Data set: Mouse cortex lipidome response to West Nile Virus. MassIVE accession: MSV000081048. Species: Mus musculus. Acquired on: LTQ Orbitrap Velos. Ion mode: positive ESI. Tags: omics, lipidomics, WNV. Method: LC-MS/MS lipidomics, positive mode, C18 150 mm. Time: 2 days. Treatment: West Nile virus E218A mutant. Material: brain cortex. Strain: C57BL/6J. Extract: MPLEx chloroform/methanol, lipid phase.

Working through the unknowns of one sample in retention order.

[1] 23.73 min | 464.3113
95.0853   8.34 "C7H11+" / 97.1011   4.77 "C7H13+" / 98.9840   5.27 "H4O4P+" / 109.1008   6.23 "C8H13+" / 111.1162   2.72 / 123.1165   5.09 "C9H15+" / 155.0099   100.00 "C3H8O5P+" / 171.1376   7.06 "C10H19O2+" / 180.0414   4.83 "C5H11NO4P+" / 198.0526   2.64 / 267.2670   9.16 "C18H35O+" / 292.2990   18.02 "C20H38N+" / 310.3096   58.01 "C20H40NO+" / 341.3037   9.58 "C21H41O3+" / 390.2748   5.12 "C20H41NO4P+" / 421.2703   6.58 "C21H42O6P+" / 446.3026   3.57 / 464.3124   16.47 "precursor"
Interpretation: C23H47NO6P+; most likely C23H46NO6P as [M+H]+. No structure assigned. Class: Glycerophospholipids.

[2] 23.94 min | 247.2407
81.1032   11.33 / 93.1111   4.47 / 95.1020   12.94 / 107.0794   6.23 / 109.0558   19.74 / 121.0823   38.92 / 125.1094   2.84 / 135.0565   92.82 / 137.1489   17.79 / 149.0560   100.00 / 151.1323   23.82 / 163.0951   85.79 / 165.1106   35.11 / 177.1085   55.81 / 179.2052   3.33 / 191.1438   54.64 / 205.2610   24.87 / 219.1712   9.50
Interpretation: The ion is C18H31+. This scan alone may not settle the call. Some main peaks are unassigned, so the spectrum may be mixed.

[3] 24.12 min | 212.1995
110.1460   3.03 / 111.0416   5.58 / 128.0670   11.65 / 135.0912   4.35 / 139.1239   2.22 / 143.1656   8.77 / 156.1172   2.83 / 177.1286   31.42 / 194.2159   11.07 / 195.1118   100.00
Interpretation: Tentative composition C13H26NO+. Some main peaks are unassigned, so the spectrum may be mixed.

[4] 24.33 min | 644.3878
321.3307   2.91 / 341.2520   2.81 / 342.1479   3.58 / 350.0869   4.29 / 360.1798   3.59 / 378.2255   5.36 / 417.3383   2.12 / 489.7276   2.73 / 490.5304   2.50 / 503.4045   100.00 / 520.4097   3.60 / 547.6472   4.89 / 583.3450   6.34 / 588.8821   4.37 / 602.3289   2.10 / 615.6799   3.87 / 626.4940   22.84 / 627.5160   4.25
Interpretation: Tentative composition C33H59NO9P+. This scan alone may not settle the call.

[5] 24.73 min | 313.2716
95.0853   61.61 "C7H11+" / 97.1009   17.08 "C7H13+" / 101.0592   2.88 "C5H9O2+" / 103.0750   9.65 "C5H11O2+" / 109.1009   40.64 "C8H13+" / 111.0434   3.16 "C6H7O2+" / 111.1164   4.34 "C8H15+" / 117.0908   4.42 "C6H13O2+" / 123.1165   16.49 "C9H15+" / 135.1165   2.96 "C10H15+" / 137.1318   6.09 "C10H17+" / 181.0251   4.56 / 239.2359   5.65 "C16H31O+" / 254.2543   2.98 / 257.2465   22.55 "C16H33O2+" / 271.1649   2.75 / 280.2621   10.36 / 313.2725   100.00 "precursor"
Interpretation: Likely the lipid MG 16:0 (C19H38O4, [M+H-H2O]+).

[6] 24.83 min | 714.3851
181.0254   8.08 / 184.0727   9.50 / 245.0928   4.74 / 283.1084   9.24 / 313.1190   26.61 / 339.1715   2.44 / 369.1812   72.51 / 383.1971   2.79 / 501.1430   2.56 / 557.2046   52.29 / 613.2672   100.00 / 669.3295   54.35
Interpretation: Ranked ion formulas (unconfirmed): C30H61NNaO16+ (98% of fragment height). Neutral losses: C2H7N to 669.3295.

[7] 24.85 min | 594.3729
98.0598   3.10 / 129.0542   2.04 / 140.0700   3.51 / 142.0258   4.53 "C2H9NO4P+" / 155.0098   2.60 / 167.9792   3.55 / 172.0963   14.10 "C8H14NO3+" / 184.0727   4.44 "C5H15NO4P+" / 203.0906   2.84 / 340.0038   9.94 / 341.3037   100.00 "C21H41O3+" / 392.2918   2.10 / 435.3460   3.79
Interpretation: A weak lead: PE 24:1;O, C29H56NO9P, [M+H]+.

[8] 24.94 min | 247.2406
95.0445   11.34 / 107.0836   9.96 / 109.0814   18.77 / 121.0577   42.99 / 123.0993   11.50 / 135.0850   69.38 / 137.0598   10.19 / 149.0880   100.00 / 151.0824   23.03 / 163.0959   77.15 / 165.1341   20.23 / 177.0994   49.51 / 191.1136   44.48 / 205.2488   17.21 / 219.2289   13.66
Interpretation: The ion is C18H31+. This scan alone may not settle the call. Some main peaks are unassigned, so the spectrum may be mixed.

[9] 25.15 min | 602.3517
137.0592   0.81 / 166.0218   26.88 "C4H5N3NaO3+" / 211.0955   2.50 "C11H15O4+" / 219.1735   16.97 "C15H23O+ from *Cc1cc(C(C)(C)C)c(O)c(C(C)(C)C)c1" / 241.1554   2.80 "C15H22NaO+" / 384.1881   22.14 "C19H27N3NaO4+" / 602.3546   100.00 "precursor"
Interpretation: Likely Cn1c(=O)n(Cc2cc(C(C)(C)C)c(O)c(C(C)(C)C)c2)c(=O)n(Cc2cc(C(C)(C)C)c(O)c(C(C)(C)C)c2)c1=O (C34H49N3O5, [M+Na]+). Class: Benzene and substituted derivatives.
Possible structures for C34H49N3O5 [M+Na]+ (probability): Cn1c(=O)n(Cc2cc(C(C)(C)C)c(O)c(C(C)(C)C)c2)c(=O)n(Cc2cc(C(C)(C)C)c(O)c(C(C)(C)C)c2)c1=O, p=0.77 | not listed, p=0.23

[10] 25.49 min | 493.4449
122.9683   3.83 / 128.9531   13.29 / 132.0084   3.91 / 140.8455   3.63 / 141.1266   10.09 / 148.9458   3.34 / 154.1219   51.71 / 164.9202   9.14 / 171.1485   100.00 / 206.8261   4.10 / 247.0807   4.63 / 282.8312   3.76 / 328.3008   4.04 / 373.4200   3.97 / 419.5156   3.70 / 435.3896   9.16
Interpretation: Ranked ion formulas (unconfirmed): C29H57N4O2+ (41% of fragment height). By mass alone: 171.1485 C9H19N2O+, 154.1219 C9H16NO+.

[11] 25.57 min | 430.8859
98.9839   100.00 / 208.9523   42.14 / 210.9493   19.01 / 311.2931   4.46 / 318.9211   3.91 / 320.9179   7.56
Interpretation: Likely inorganic or metal-containing ion.

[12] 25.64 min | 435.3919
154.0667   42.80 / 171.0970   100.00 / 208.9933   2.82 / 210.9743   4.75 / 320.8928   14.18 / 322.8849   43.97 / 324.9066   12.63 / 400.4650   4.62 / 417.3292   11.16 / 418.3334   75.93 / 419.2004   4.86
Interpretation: The ion is C27H51N2O2+. This scan alone may not settle the call. Some main peaks are unassigned, so the spectrum may be mixed.

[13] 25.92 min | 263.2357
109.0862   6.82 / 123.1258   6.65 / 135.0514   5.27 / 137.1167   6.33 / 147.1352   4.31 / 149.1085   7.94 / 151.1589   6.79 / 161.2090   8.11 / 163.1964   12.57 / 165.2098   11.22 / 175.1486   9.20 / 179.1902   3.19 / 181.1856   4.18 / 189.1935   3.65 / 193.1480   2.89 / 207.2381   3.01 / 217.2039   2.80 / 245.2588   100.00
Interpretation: The ion is C18H31O+. This scan alone may not settle the call. Some main peaks are unassigned, so the spectrum may be mixed.

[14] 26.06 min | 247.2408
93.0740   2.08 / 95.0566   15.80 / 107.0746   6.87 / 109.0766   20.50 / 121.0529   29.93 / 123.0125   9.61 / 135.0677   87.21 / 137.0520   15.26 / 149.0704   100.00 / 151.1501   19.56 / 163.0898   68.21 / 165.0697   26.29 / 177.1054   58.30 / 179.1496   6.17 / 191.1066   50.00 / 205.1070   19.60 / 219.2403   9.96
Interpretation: The ion is C18H31+. This scan alone may not settle the call. Some main peaks are unassigned, so the spectrum may be mixed.

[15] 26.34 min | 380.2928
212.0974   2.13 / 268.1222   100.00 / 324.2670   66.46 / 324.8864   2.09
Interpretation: The ion is C26H38NO+. This scan alone may not settle the call.

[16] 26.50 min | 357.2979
95.0852   6.41 "C7H11+" / 115.0385   100.00 "C5H7O3+" / 123.0419   5.03 / 128.9527   8.65 / 154.8607   5.40 / 164.9559   12.54 / 166.9569   15.30 / 211.0994   4.64 / 226.7612   4.92 / 241.8117   19.31 / 285.0094   6.17 / 287.0045   27.69 / 296.6848   4.26 / 299.8641   21.42 / 301.1798   5.69
Interpretation: C21H41O4+; most likely C21H40O4 as [M+H]+. No structure assigned.
Possible structures for C21H40O4 [M+H]+ (probability): 5-hexadecoxy-5-oxopentanoic acid, CCCCCCCCCCCCCCCCOC(=O)CCCC(=O)O, p=0.06 | bis(2-ethylhexyl) pentanedioate, CCCCC(CC)COC(=O)CCCC(=O)OCC(CC)CCCC, p=0.04 | not listed, p=0.90

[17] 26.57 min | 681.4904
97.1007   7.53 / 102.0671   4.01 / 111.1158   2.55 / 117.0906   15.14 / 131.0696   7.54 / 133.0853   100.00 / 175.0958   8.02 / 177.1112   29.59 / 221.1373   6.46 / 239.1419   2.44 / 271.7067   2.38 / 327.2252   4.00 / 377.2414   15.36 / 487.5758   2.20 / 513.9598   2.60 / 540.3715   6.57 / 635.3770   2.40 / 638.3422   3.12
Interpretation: By mass alone: 133.0853 C6H13O3+, 117.0906 C6H13O2+, 97.1007 C7H13+. Commonly read as 133.0853 (polyethylene glycol unit), though other structures fit.

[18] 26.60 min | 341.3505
95.0853   100.00 "C7H11+" / 97.1010   35.39 "C7H13+" / 103.0749   9.59 / 109.1008   68.85 "C8H13+" / 111.1163   17.55 "C8H15+" / 123.1162   31.40 "C9H15+" / 128.9536   11.52 / 137.1325   9.35 "C10H17+" / 187.0091   7.74 / 209.0780   12.89 / 212.1652   6.82 / 220.9527   6.09 / 261.8444   5.94 / 285.2790   16.52 / 296.2936   17.32 "C19H38NO+" / 310.3083   10.47 "C20H40NO+" / 324.9857   47.89 / 325.9853   9.23
Interpretation: Tentative composition C21H45N2O+.
Possible structures for C21H44N2O [M+H]+ (probability): N-[3-(dimethylamino)propyl]hexadecanamide, CCCCCCCCCCCCCCCC(=O)NCCCN(C)C, p=0.15 | not listed, p=0.85

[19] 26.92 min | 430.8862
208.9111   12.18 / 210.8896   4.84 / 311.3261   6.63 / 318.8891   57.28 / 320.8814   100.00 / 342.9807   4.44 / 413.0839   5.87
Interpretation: Likely inorganic or metal-containing ion. This scan alone may not settle the call.

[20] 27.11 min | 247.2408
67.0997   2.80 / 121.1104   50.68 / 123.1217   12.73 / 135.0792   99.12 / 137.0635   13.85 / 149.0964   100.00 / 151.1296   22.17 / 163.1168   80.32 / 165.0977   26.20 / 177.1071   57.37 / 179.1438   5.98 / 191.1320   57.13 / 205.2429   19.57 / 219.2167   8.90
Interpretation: The ion is C18H31+. This scan alone may not settle the call. Some main peaks are unassigned, so the spectrum may be mixed.

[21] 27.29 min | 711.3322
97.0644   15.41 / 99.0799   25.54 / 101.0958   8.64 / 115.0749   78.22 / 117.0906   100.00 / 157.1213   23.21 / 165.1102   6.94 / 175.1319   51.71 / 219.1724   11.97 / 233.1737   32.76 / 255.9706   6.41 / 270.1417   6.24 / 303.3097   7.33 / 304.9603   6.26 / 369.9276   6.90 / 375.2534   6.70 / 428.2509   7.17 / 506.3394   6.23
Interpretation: By mass alone: 117.0906 C6H13O2+, 115.0749 C6H11O2+, 101.0958 C6H13O+, 99.0799 C6H11O+, 97.0644 C6H9O+.

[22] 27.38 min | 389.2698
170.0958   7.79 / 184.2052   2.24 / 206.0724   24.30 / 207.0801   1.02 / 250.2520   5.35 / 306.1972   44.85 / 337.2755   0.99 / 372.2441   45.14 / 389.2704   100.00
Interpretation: Ranked ion formulas (unconfirmed): C24H38ClN2+ (100% of fragment height). Neutral losses: NH3 to 372.2441. By mass alone: 170.0958 C12H12N+.

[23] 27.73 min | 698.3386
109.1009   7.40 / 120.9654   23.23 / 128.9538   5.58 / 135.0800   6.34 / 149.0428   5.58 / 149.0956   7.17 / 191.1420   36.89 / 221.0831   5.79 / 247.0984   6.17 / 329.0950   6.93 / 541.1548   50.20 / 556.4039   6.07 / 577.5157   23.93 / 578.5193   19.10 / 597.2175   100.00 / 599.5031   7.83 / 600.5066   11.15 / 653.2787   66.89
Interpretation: By mass alone: 149.0956 C10H13O+, 135.0800 C9H11O+, 109.1009 C8H13+.

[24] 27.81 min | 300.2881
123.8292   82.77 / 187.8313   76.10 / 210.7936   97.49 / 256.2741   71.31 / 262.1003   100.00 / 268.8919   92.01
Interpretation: The ion is C18H38NO2+.

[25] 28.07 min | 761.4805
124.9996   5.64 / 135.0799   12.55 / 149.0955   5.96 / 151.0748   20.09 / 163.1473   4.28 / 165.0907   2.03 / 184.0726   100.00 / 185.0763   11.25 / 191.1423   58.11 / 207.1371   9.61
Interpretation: By mass alone: 149.0955 C10H13O+, 135.0799 C9H11O+.
